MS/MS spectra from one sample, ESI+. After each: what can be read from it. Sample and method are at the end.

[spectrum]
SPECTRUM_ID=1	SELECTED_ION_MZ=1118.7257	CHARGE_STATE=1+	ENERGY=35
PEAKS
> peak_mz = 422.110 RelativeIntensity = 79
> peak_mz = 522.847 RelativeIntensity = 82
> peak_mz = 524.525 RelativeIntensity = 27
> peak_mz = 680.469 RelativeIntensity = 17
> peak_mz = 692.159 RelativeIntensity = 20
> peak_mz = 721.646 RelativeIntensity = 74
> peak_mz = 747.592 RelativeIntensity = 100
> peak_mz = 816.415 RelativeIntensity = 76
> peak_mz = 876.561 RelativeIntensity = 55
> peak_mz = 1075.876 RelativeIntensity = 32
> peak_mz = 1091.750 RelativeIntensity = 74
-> Tentatively Aureobasidin A, CCC(C)C1NC(=O)C2CCCN2C(=O)C(Cc2ccccc2)N(C)C(=O)C(Cc2ccccc2)NC(=O)C(C(C)C)N(C)C(=O)C(C(C)CC)OC(=O)C(C(C)(C)O)N(C)C(=O)C(CC(C)C)NC(=O)C(C(C)C)N(C)C1=O or a related isomer (C60H92N8O11, [M+NH4]+). This ion alone may not settle the call. Retention 2552 s.
Peak formulas, by exact mass: 816.415: C44H58N5O10+

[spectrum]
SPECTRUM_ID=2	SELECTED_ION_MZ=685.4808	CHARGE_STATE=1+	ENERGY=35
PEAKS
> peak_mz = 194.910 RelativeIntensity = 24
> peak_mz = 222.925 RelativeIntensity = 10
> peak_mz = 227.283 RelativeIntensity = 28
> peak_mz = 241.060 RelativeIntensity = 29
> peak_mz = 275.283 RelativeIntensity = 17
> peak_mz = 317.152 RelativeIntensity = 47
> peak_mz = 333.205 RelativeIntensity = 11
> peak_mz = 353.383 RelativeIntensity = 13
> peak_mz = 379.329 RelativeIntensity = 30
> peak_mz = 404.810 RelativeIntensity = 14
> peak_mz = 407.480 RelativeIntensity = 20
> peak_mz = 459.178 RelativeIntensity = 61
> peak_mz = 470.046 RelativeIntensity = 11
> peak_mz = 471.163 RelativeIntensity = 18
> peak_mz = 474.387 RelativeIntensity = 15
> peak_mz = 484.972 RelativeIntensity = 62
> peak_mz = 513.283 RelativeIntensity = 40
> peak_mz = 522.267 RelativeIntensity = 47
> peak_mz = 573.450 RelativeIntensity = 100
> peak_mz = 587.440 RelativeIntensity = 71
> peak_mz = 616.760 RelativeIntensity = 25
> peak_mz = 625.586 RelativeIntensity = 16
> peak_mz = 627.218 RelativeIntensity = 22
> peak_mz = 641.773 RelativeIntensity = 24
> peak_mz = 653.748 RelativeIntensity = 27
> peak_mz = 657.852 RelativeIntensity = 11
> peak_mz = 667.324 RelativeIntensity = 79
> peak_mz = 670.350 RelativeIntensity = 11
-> Tentative composition C38H70O8P+. A better scan would help confirm this. Much of the strong signal is not assigned to this ion. Retention 2553 s.

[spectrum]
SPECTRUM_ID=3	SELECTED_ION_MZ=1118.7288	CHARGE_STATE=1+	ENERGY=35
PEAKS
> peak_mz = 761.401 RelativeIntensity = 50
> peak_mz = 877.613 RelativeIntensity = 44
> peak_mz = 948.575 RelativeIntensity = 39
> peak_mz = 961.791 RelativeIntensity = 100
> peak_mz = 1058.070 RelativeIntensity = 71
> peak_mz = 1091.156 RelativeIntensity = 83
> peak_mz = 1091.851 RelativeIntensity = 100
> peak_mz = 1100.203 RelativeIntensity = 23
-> Tentative composition C60H96N9O11+. This ion alone may not settle the call. Much of the strong signal is not assigned to this ion. Retention 2553 s.

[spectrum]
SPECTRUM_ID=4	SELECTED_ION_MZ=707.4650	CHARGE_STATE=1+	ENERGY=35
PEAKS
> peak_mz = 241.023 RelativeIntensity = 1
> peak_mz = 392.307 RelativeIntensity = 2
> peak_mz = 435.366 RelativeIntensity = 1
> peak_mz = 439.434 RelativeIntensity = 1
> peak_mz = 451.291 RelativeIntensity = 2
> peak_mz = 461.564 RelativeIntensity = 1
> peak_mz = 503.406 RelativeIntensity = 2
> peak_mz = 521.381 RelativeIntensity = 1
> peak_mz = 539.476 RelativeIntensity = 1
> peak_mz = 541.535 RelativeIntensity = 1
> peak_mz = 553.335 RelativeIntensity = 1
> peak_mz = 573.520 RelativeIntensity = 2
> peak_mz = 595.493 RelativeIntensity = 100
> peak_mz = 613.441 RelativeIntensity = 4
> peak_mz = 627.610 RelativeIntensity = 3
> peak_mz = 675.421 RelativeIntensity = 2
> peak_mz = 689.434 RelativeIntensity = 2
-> Tentative composition C38H69NaO8P+. This ion alone may not settle the call. Retention 2553 s.

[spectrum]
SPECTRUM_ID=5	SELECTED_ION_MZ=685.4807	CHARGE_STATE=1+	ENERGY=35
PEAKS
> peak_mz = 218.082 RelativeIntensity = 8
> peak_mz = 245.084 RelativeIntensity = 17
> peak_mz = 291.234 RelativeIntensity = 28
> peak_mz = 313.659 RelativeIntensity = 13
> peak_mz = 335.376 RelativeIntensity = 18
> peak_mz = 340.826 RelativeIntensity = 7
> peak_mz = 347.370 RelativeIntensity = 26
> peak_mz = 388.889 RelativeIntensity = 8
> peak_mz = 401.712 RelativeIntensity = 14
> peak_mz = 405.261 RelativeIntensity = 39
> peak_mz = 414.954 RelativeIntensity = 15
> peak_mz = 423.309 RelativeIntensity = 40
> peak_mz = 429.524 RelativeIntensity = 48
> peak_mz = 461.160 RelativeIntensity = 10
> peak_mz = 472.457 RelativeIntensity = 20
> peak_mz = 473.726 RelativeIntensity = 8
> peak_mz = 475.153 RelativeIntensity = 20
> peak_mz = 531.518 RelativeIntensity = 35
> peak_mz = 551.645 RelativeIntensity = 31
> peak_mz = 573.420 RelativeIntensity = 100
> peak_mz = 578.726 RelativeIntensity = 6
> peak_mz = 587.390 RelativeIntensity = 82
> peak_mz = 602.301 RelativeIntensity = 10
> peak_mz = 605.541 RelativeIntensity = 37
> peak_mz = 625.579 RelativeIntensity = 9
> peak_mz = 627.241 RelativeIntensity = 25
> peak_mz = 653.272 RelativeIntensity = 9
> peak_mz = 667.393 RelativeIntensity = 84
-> Tentative composition C38H70O8P+. A better scan would help confirm this. Retention 2554 s.

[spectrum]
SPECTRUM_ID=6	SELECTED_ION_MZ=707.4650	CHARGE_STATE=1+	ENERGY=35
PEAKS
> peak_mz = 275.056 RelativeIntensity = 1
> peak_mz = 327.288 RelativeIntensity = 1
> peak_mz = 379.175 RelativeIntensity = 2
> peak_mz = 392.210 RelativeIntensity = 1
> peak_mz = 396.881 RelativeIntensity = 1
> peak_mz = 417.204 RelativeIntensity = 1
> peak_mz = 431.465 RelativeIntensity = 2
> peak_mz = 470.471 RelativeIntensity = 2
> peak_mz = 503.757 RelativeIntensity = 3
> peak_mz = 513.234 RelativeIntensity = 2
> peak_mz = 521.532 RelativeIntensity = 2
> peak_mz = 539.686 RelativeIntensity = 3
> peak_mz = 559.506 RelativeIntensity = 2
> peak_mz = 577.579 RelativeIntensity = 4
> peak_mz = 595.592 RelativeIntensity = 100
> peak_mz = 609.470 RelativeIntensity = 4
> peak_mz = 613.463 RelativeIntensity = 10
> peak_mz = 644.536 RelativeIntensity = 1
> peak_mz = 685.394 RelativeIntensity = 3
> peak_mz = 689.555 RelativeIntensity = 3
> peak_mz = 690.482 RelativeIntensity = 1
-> Tentative composition C38H69NaO8P+. This ion alone may not settle the call. Much of the strong signal is not assigned to this ion. Retention 2555 s.

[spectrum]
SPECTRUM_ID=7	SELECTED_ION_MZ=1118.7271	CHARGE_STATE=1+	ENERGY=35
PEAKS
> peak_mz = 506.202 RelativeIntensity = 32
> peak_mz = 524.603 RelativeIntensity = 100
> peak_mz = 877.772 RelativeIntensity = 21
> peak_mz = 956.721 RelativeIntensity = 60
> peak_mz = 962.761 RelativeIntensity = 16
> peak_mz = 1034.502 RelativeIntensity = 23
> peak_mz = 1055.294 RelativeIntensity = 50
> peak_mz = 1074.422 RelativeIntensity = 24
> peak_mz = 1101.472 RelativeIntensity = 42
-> Tentative composition C60H96N9O11+. This ion alone may not settle the call. Much of the strong signal is not assigned to this ion. Retention 2556 s.

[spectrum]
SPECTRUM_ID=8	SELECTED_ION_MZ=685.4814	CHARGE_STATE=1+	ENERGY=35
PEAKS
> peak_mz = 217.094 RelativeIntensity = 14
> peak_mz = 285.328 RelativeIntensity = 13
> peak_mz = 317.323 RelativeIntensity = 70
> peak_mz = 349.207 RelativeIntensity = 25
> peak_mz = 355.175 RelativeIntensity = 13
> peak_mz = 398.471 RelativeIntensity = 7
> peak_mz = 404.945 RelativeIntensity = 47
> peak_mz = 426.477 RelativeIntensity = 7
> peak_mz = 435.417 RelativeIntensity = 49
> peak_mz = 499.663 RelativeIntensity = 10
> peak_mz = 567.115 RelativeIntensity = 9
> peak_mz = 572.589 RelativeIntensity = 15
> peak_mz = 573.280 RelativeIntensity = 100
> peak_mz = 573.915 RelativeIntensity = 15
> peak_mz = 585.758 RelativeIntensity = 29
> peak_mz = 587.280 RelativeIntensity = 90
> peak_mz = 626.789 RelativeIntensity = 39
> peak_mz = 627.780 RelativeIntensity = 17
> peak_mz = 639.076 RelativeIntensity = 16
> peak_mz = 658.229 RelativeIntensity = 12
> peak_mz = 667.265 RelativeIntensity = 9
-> Tentative composition C38H70O8P+. A better scan would help confirm this. Much of the strong signal is not assigned to this ion. Retention 2556 s.

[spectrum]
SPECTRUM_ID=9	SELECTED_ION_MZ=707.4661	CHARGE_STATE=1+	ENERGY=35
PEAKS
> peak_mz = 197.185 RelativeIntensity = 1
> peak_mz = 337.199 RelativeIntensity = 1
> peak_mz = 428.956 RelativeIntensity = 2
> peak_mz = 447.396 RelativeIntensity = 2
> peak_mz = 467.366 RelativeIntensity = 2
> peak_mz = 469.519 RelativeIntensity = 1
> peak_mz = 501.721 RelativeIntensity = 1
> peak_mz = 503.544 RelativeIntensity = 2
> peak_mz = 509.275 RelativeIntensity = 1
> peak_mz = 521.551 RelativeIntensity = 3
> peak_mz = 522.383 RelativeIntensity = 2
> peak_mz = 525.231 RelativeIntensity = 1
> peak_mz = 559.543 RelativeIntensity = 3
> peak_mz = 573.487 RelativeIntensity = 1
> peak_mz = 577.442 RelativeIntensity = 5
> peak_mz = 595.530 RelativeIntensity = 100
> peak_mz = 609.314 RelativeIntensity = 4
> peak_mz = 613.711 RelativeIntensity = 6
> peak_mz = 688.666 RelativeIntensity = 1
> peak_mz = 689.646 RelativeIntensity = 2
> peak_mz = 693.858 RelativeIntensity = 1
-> Tentative composition C38H69NaO8P+. This ion alone may not settle the call. Much of the strong signal is not assigned to this ion. Retention 2557 s.

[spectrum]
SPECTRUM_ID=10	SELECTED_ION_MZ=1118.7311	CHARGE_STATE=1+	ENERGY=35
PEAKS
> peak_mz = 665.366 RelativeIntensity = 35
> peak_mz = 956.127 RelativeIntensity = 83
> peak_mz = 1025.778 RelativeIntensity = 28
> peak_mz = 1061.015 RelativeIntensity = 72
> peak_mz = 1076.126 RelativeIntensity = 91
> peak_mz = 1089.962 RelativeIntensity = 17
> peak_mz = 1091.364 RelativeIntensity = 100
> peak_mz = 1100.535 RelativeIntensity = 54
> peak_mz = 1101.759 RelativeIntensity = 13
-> Tentative composition C60H96N9O11+. This ion alone may not settle the call. Much of the strong signal is not assigned to this ion. Retention 2558 s.

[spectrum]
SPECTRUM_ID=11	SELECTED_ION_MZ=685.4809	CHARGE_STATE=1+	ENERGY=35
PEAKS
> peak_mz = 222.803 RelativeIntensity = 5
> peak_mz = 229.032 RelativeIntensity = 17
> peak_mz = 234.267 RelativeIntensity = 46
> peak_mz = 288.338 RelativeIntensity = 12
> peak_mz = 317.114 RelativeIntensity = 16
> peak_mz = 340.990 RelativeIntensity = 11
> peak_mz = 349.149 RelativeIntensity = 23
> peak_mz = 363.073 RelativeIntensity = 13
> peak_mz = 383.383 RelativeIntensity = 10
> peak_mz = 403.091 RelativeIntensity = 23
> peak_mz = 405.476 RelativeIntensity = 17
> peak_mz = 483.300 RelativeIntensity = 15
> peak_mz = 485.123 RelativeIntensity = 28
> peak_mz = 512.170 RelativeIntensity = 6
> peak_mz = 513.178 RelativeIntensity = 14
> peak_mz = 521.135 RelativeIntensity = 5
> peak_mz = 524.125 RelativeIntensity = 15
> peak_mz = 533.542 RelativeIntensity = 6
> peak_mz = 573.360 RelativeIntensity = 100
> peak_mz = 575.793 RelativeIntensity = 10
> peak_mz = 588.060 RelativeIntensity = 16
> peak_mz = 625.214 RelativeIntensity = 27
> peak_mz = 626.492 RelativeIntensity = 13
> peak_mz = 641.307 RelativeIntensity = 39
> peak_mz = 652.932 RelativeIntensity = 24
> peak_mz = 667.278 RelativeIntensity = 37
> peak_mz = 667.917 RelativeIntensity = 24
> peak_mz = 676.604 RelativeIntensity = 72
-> Tentative composition C38H70O8P+. A better scan would help confirm this. Much of the strong signal is not assigned to this ion. Retention 2558 s.

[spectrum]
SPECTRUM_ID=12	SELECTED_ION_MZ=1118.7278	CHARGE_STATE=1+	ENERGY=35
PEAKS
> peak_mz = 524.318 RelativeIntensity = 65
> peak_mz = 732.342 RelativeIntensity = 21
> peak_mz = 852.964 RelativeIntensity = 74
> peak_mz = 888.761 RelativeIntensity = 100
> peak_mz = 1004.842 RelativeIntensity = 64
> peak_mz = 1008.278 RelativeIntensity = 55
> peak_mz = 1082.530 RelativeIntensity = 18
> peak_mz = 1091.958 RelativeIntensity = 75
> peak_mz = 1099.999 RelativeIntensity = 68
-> Tentative composition C60H96N9O11+. This ion alone may not settle the call. Much of the strong signal is not assigned to this ion. Retention 2560 s.

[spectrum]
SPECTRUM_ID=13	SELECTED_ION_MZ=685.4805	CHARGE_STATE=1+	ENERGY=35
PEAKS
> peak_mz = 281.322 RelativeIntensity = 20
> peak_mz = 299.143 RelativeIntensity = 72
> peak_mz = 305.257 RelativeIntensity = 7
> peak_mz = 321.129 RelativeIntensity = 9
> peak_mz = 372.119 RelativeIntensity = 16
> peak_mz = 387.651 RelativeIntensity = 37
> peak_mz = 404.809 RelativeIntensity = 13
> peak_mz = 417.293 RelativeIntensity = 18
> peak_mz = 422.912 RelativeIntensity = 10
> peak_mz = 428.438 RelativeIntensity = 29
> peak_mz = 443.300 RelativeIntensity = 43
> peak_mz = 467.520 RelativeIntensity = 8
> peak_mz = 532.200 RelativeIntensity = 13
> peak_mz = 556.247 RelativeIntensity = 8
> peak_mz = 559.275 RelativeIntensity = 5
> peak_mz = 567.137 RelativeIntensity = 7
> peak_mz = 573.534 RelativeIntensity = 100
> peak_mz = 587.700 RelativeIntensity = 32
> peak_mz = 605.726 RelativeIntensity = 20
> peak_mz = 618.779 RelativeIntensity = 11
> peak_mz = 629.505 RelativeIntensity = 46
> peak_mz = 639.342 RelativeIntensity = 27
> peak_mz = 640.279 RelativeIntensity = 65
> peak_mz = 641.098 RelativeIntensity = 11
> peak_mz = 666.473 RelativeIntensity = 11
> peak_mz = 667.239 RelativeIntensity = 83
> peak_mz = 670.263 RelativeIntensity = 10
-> Tentative composition C38H70O8P+. A better scan would help confirm this. Much of the strong signal is not assigned to this ion. Retention 2560 s.

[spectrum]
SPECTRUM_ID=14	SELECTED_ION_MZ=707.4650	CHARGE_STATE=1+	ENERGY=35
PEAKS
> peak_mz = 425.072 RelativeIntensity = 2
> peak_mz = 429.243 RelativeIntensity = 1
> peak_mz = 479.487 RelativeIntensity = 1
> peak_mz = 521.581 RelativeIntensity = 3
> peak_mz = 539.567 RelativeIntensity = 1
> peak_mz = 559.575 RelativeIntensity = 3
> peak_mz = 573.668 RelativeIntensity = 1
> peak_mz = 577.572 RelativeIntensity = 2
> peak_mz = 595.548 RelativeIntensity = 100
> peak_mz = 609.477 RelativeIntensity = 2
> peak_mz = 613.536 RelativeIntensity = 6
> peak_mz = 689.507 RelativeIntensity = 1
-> Tentative composition C38H69NaO8P+. This ion alone may not settle the call. Much of the strong signal is not assigned to this ion. Retention 2561 s.

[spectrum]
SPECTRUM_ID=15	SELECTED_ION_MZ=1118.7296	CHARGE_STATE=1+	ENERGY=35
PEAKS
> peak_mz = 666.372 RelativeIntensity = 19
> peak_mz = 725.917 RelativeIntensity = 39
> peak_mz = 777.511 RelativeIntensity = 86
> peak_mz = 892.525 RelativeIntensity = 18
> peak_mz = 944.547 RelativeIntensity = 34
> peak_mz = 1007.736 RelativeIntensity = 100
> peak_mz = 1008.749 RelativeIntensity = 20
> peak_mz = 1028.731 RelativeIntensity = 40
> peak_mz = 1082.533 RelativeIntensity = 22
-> Tentative composition C60H96N9O11+. This ion alone may not settle the call. Retention 2562 s.
Peak formulas, by exact mass: 1028.731: C58H94N9O7+ (loss of C2H2O4)

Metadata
Source given for the study: Brassica oleracea var. capitata
Instrument: LTQ-FT (Thermo Fisher Scientific)
Run details: cultivar: Satsukiou; tissue: leaf; organism: Brassica oleracea var. capitata
Study: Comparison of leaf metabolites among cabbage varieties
